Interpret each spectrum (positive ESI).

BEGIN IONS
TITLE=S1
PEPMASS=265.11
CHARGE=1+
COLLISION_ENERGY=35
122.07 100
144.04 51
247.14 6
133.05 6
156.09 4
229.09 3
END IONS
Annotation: Ion formula probably C12H17N4OS+. This spectrum alone may not be enough to confirm it. Elutes at 364 s.

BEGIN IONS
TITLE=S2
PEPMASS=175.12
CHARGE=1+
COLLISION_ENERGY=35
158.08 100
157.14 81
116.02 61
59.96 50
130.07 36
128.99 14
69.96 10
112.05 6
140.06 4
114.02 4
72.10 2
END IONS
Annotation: Ion formula probably C6H15N4O2+. This spectrum alone may not be enough to confirm it. Elutes at 364 s.

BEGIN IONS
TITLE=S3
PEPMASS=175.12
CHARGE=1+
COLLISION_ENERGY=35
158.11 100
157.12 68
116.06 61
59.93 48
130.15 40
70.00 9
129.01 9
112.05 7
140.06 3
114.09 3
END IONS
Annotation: Ion formula probably C6H15N4O2+. This spectrum alone may not be enough to confirm it. Elutes at 363 s.

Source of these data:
Listed for the study as a whole: Medicago truncatula, blank sample
Instrument: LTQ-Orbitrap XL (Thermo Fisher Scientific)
Run details: tissue: shoot; organism: Medicago truncatula; treatment: 18O-labeled
Data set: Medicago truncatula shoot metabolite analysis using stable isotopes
